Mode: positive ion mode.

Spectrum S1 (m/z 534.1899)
58.0652=4.07% C3H8N+
70.0651=27.49% C4H8N+
72.0807=72.36% C4H10N+
74.0597=2.37%
75.0917=5.17% C3H11N2+
84.0441=3.51%
84.0807=9.75% C5H10N+
86.0961=11.44% C5H12N+
91.0665=3.44%
110.0709=4.12% C5H8N3+
112.1118=8.87% C7H14N+
119.0489=17.16% C8H7O+
120.0807=3.30%
127.0864=2.24%
129.1018=5.91% C6H13N2O+
129.1385=6.91% C7H17N2+
146.1651=16.31% C7H20N3+
147.0439=82.76% C9H7O2+
155.0804=2.32%
155.1169=2.48%
163.0385=4.21% C9H7O3+
168.8934=2.53%
204.1016=65.58% C12H14NO2+
218.1170=2.94%
221.1288=4.52% C12H17N2O2+
275.1749=22.47% C16H23N2O2+
292.2014=100.00% C16H26N3O2+
300.0530=2.47%
323.3981=2.34%
388.1540=8.51%
454.2336=6.00% C25H32N3O5+ loss of SO3
534.1886=6.12% precursor
Result: Likely formula C25H31N3O8S ([M+H]+, ion C25H32N3O8S+). Confidence 0.85. Retention time: 3.9 min.
Chance of each structure for C25H31N3O8S [M+H]+: O=C(C=Cc1ccc(O)cc1)NCCCCNCCCNC(=O)C=Cc1ccc(O)c(OS(=O)(=O)O)c1 (in silico), p=0.12 | O=C(C=Cc1ccc(O)cc1)NCCCCNCCCNC(=O)C=Cc1ccc(OS(=O)(=O)O)c(O)c1 (in silico), p=0.05 | not listed, p=0.83

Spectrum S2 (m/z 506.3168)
51.9193=2.08%
52.0087=2.54%
55.0544=3.47%
57.0336=11.24% C3H5O+
59.0493=3.41%
60.0446=3.11%
70.0651=43.53%
72.0808=20.63%
84.0442=4.71%
84.0806=24.48%
86.0963=34.69%
87.0439=12.10% C4H7O2+
87.0993=3.34%
89.0596=100.00% C4H9O2+
101.0597=15.34% C5H9O2+
102.0552=3.33%
107.0701=3.18%
110.0717=2.84%
129.1023=22.52%
133.0858=57.76% C6H13O3+
145.0856=15.42% C7H13O3+
177.1120=16.65% C8H17O4+
189.1119=7.79% C9H17O4+
195.1235=4.81% C8H19O5+
201.1232=3.40%
239.1492=6.70% C10H23O6+
475.0933=2.91%
489.2897=31.64% C21H45O12+ loss of NH3
495.4539=3.08%
Result: Ion formula probably C21H48NO12+. Confidence 0.68. Retention time: 4.0 min.

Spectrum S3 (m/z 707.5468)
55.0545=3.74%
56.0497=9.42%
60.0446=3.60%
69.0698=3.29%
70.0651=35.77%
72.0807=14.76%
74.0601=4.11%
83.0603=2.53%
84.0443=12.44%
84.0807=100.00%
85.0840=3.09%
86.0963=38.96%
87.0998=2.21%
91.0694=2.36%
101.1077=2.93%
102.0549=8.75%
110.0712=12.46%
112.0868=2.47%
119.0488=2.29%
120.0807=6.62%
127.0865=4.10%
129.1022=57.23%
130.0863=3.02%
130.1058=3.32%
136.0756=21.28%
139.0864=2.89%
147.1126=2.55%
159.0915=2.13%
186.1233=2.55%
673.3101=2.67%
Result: Low-mass fragments fit 136.0756 C8H10NO+, 129.1022 C6H13N2O+, 120.0807 C8H10N+, 110.0712 C5H8N3+, 102.0549 C4H8NO2+, 86.0963 C5H12N+, 84.0807 C5H10N+, 84.0443 C4H6NO+, 72.0807 C4H10N+, 70.0651 C4H8N+, 56.0497 C3H6N+. Commonly read as 136.0756 (tyrosine immonium), 86.0963 (leucine or isoleucine immonium), 84.0807 (lysine or pipecolate immonium), though other structures fit. Retention time: 4.0 min.

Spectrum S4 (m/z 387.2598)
57.9071=2.73%
70.0651=24.56% C4H8N+
72.0808=4.33% C4H10N+
83.0892=2.98%
84.0809=4.66% C5H10N+
86.0963=100.00% C5H12N+
107.0494=3.63%
115.0867=5.89% C5H11N2O+
128.9412=2.92%
132.1025=8.73% C6H14NO2+
147.0810=4.12% C10H11O+
157.1346=10.06%
161.0962=7.56% C11H13O+
183.8810=3.04%
185.1286=15.49% C9H17N2O2+
203.1402=14.77%
225.1099=3.12%
256.1659=6.07% C12H22N3O3+
274.1735=4.73%
Result: Likely formula C18H34N4O5 ([M+H]+, ion C18H35N4O5+). Confidence 0.87. Retention time: 4.0 min.
Chance of each structure for C18H34N4O5 [M+H]+: CCC(C)C(N)C(=O)NC(C)C(=O)NC(C)C(=O)NC(C(=O)O)C(C)CC, p=0.09 | CCC(C)C(NC(=O)C(NC(=O)C(C)NC(=O)C(C)N)C(C)CC)C(=O)O, p=0.06 | CCC(C)C(NC(=O)C(C)NC(=O)C(C)NC(=O)C(N)CC(C)C)C(=O)O (in silico), p=0.03 | not listed, p=0.82

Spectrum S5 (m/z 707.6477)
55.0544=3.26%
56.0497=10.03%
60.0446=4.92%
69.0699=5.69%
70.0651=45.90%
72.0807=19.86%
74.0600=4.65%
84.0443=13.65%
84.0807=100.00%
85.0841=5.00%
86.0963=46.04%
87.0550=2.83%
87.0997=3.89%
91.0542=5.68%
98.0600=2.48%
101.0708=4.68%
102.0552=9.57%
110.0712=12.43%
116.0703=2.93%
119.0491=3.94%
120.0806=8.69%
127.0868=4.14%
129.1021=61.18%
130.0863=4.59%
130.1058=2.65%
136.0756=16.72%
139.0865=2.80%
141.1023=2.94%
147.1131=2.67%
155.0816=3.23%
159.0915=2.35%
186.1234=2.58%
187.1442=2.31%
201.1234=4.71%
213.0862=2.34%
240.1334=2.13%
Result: Low-mass fragments fit 136.0756 C8H10NO+, 129.1021 C6H13N2O+, 120.0806 C8H10N+, 110.0712 C5H8N3+, 102.0552 C4H8NO2+, 91.0542 C7H7+, 86.0963 C5H12N+, 84.0807 C5H10N+, 84.0443 C4H6NO+, 72.0807 C4H10N+, 70.0651 C4H8N+, 69.0699 C5H9+, 56.0497 C3H6N+. Commonly read as 136.0756 (tyrosine immonium), 86.0963 (leucine or isoleucine immonium), 84.0807 (lysine or pipecolate immonium), though other structures fit. Retention time: 4.0 min.

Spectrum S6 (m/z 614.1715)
55.0544=3.48%
56.0501=2.84%
63.0704=3.03%
70.0651=100.00%
71.0688=4.06%
72.0807=33.13%
74.0599=3.55%
84.0443=7.67%
84.0807=22.41%
86.0963=37.16%
91.0544=3.88%
91.0631=7.42%
101.0708=3.49%
102.0549=5.73%
110.0710=10.40%
112.0871=3.99%
119.0487=8.64% C8H7O+
120.0809=21.46%
120.0878=3.14%
121.0839=10.13%
127.0862=9.77%
129.1021=17.92%
143.1177=13.43%
147.0443=5.09% C9H7O2+
155.0811=7.20%
171.1130=7.18%
175.0392=8.78% C10H7O3+
175.1191=3.71%
182.1852=3.59%
200.1946=3.58%
207.0645=25.39% C11H11O4+
213.0861=8.48%
452.5372=4.18%
478.7795=4.59%
479.2809=11.04%
479.7852=4.91%
Result: Ion formula probably C26H32NO16+. This scan alone may not settle the call. Confidence 0.87. Retention time: 4.0 min.

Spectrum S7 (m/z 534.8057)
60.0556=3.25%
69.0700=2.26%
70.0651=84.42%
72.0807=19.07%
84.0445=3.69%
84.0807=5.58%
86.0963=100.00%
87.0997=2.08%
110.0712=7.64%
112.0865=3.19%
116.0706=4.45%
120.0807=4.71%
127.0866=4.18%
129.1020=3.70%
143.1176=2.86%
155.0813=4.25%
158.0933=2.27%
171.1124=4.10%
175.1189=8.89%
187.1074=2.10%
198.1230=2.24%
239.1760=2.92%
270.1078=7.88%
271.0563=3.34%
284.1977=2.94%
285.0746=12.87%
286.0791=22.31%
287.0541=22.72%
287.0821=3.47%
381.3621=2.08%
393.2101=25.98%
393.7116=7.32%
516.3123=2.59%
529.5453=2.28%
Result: Low-mass fragments fit 110.0712 C5H8N3+, 86.0963 C5H12N+, 84.0807 C5H10N+, 72.0807 C4H10N+, 70.0651 C4H8N+. Commonly read as 86.0963 (leucine or isoleucine immonium), 70.0651 (proline immonium), though other structures fit. Retention time: 4.2 min.

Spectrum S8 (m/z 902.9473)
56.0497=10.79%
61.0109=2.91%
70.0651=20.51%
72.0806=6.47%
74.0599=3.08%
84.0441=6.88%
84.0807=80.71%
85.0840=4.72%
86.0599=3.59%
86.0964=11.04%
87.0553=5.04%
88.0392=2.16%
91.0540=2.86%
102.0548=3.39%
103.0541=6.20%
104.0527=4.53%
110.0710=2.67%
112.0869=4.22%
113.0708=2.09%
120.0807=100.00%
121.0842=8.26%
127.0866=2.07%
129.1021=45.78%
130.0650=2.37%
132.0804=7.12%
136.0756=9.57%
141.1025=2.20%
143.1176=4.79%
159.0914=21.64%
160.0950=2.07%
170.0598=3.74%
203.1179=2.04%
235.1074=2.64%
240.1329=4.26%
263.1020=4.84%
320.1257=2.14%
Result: Low-mass fragments fit 159.0914 C10H11N2+, 136.0756 C8H10NO+, 132.0804 C9H10N+, 129.1021 C6H13N2O+, 120.0807 C8H10N+, 103.0541 C8H7+, 87.0553 C3H7N2O+, 86.0964 C5H12N+, 84.0807 C5H10N+, 84.0441 C4H6NO+, 72.0806 C4H10N+, 70.0651 C4H8N+, 56.0497 C3H6N+. Commonly read as 159.0914 (tryptophan immonium), 120.0807 (phenylalanine immonium), 84.0807 (lysine or pipecolate immonium), though other structures fit. Retention time: 4.2 min.

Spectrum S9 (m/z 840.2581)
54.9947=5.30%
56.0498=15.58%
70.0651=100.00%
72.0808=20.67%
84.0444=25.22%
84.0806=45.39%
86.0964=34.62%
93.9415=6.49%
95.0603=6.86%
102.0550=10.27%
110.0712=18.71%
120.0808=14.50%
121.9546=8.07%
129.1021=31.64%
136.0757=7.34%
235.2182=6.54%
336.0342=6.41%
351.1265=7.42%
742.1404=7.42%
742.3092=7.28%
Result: Low-mass fragments fit 136.0757 C8H10NO+, 129.1021 C6H13N2O+, 120.0808 C8H10N+, 110.0712 C5H8N3+, 102.0550 C4H8NO2+, 95.0603 C5H7N2+, 86.0964 C5H12N+, 84.0806 C5H10N+, 84.0444 C4H6NO+, 72.0808 C4H10N+, 70.0651 C4H8N+, 56.0498 C3H6N+. Commonly read as 110.0712 (histidine immonium), 86.0964 (leucine or isoleucine immonium), 84.0806 (lysine or pipecolate immonium), though other structures fit. Retention time: 4.4 min.

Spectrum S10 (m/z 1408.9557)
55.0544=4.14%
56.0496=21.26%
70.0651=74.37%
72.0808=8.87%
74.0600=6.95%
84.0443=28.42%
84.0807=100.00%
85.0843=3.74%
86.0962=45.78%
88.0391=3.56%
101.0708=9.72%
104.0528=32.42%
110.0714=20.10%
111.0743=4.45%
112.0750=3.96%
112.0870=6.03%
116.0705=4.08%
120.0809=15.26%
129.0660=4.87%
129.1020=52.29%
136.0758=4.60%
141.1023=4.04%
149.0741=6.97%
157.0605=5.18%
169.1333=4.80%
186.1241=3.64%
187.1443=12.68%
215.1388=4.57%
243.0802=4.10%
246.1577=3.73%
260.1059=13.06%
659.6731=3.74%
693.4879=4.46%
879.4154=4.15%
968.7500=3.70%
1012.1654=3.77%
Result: Low-mass fragments fit 157.0605 C6H9N2O3+, 129.1020 C6H13N2O+, 120.0809 C8H10N+, 112.0870 C5H10N3+, 110.0714 C5H8N3+, 101.0708 C4H9N2O+, 86.0962 C5H12N+, 84.0807 C5H10N+, 84.0443 C4H6NO+, 74.0600 C3H8NO+, 72.0808 C4H10N+, 70.0651 C4H8N+, 56.0496 C3H6N+. Commonly read as 120.0809 (phenylalanine immonium), 110.0714 (histidine immonium), 86.0962 (leucine or isoleucine immonium), though other structures fit. Retention time: 4.4 min.

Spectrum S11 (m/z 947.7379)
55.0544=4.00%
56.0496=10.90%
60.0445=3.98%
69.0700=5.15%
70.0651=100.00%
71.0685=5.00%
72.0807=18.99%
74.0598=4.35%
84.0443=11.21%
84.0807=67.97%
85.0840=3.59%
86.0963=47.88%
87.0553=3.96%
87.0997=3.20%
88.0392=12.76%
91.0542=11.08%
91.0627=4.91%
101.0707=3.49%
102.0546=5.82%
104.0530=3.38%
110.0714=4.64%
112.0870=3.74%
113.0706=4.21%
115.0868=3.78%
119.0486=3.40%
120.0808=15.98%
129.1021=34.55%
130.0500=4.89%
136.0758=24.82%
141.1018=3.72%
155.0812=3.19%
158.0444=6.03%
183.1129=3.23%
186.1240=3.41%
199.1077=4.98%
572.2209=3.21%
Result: Low-mass fragments fit 136.0758 C8H10NO+, 129.1021 C6H13N2O+, 120.0808 C8H10N+, 102.0546 C4H8NO2+, 91.0542 C7H7+, 88.0392 C3H6NO2+, 86.0963 C5H12N+, 84.0807 C5H10N+, 84.0443 C4H6NO+, 72.0807 C4H10N+, 70.0651 C4H8N+, 69.0700 C5H9+, 56.0496 C3H6N+. Commonly read as 136.0758 (tyrosine immonium), 120.0808 (phenylalanine immonium), 86.0963 (leucine or isoleucine immonium), though other structures fit. Retention time: 4.5 min.

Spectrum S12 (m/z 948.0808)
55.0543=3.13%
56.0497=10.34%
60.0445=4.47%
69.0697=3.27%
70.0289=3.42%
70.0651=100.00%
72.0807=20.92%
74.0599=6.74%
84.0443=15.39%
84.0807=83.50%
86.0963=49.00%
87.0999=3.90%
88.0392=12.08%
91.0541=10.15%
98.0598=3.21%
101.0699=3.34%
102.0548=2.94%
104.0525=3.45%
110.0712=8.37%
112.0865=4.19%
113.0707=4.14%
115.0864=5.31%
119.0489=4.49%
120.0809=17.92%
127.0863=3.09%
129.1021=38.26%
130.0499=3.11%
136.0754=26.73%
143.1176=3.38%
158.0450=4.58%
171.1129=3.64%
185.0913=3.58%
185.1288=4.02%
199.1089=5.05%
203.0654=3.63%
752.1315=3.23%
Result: Low-mass fragments fit 136.0754 C8H10NO+, 129.1021 C6H13N2O+, 120.0809 C8H10N+, 115.0864 C5H11N2O+, 110.0712 C5H8N3+, 91.0541 C7H7+, 88.0392 C3H6NO2+, 86.0963 C5H12N+, 84.0807 C5H10N+, 84.0443 C4H6NO+, 74.0599 C3H8NO+, 72.0807 C4H10N+, 70.0651 C4H8N+, 56.0497 C3H6N+. Commonly read as 136.0754 (tyrosine immonium), 120.0809 (phenylalanine immonium), 86.0963 (leucine or isoleucine immonium), though other structures fit. Retention time: 4.5 min.

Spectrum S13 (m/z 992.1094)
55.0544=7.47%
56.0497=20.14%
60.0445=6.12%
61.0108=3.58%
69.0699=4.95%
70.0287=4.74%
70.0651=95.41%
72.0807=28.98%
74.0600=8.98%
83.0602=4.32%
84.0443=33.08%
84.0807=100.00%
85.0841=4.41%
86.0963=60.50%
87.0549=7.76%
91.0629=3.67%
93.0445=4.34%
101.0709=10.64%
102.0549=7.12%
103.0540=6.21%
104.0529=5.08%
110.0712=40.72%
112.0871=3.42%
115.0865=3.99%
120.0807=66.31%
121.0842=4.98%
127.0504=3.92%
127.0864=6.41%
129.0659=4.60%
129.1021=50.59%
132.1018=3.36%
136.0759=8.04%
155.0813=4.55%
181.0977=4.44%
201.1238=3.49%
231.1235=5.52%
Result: Low-mass fragments fit 136.0759 C8H10NO+, 129.1021 C6H13N2O+, 127.0864 C6H11N2O+, 120.0807 C8H10N+, 110.0712 C5H8N3+, 103.0540 C8H7+, 102.0549 C4H8NO2+, 101.0709 C4H9N2O+, 87.0549 C3H7N2O+, 86.0963 C5H12N+, 84.0807 C5H10N+, 84.0443 C4H6NO+, 74.0600 C3H8NO+, 72.0807 C4H10N+, 70.0651 C4H8N+, 60.0445 C2H6NO+, 56.0497 C3H6N+, 55.0544 C4H7+. Commonly read as 120.0807 (phenylalanine immonium), 110.0712 (histidine immonium), 86.0963 (leucine or isoleucine immonium), though other structures fit. Retention time: 4.6 min.

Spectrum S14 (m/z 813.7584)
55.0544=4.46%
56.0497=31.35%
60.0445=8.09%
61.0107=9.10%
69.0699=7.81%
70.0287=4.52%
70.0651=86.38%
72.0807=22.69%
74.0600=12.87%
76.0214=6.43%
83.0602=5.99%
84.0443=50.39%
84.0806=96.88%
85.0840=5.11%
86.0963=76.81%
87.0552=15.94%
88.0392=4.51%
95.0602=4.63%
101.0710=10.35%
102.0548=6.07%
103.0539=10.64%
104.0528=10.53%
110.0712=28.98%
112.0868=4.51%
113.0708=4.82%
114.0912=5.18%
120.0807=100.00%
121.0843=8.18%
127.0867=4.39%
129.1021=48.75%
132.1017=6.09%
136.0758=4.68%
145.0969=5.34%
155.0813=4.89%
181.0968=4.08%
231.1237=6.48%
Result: Low-mass fragments fit 145.0969 C6H13N2O2+, 132.1017 C6H14NO2+, 129.1021 C6H13N2O+, 120.0807 C8H10N+, 114.0912 C6H12NO+, 110.0712 C5H8N3+, 103.0539 C8H7+, 102.0548 C4H8NO2+, 101.0710 C4H9N2O+, 87.0552 C3H7N2O+, 86.0963 C5H12N+, 84.0806 C5H10N+, 84.0443 C4H6NO+, 83.0602 C4H7N2+, 74.0600 C3H8NO+, 72.0807 C4H10N+, 70.0651 C4H8N+, 69.0699 C5H9+, 60.0445 C2H6NO+, 56.0497 C3H6N+. Commonly read as 120.0807 (phenylalanine immonium), 110.0712 (histidine immonium), 86.0963 (leucine or isoleucine immonium), though other structures fit. Retention time: 4.6 min.

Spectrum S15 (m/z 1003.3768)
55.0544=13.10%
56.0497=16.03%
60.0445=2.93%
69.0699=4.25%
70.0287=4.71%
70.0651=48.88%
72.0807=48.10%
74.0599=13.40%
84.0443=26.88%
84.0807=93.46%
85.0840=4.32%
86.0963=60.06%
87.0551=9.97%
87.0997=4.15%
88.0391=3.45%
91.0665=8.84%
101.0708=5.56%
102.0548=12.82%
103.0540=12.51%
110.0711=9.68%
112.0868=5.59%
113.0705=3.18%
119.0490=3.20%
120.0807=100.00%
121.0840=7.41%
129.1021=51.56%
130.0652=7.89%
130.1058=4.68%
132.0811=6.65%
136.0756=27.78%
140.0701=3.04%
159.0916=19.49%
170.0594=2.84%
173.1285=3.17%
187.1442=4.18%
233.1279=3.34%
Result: Low-mass fragments fit 159.0916 C10H11N2+, 136.0756 C8H10NO+, 132.0811 C9H10N+, 130.0652 C9H8N+, 129.1021 C6H13N2O+, 120.0807 C8H10N+, 112.0868 C5H10N3+, 110.0711 C5H8N3+, 103.0540 C8H7+, 102.0548 C4H8NO2+, 101.0708 C4H9N2O+, 87.0551 C3H7N2O+, 86.0963 C5H12N+, 84.0807 C5H10N+, 84.0443 C4H6NO+, 74.0599 C3H8NO+, 72.0807 C4H10N+, 70.0651 C4H8N+, 56.0497 C3H6N+, 55.0544 C4H7+. Commonly read as 159.0916 (tryptophan immonium), 136.0756 (tyrosine immonium), 120.0807 (phenylalanine immonium), though other structures fit. Retention time: 4.7 min.

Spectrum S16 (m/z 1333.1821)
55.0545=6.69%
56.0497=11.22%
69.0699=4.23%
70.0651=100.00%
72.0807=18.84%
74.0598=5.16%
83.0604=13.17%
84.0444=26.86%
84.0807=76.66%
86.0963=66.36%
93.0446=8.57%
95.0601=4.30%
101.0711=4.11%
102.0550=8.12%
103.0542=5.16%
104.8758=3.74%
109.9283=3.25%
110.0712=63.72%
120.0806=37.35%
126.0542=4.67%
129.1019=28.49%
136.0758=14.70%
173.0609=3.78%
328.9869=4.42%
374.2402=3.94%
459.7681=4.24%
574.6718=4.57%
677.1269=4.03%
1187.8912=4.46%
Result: Low-mass fragments fit 136.0758 C8H10NO+, 129.1019 C6H13N2O+, 120.0806 C8H10N+, 110.0712 C5H8N3+, 103.0542 C8H7+, 102.0550 C4H8NO2+, 93.0446 C5H5N2+, 86.0963 C5H12N+, 84.0807 C5H10N+, 84.0444 C4H6NO+, 83.0604 C4H7N2+, 74.0598 C3H8NO+, 72.0807 C4H10N+, 70.0651 C4H8N+, 56.0497 C3H6N+, 55.0545 C4H7+. Commonly read as 120.0806 (phenylalanine immonium), 110.0712 (histidine immonium), 86.0963 (leucine or isoleucine immonium), though other structures fit. Retention time: 4.7 min.

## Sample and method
Species: Mus musculus
MS platform: Q Exactive
Sample: material: ileum; extract: 70% methanol
Dataset: BAAT knockout mouse metabolome
Keywords: Mouse, bile acid, BAAT
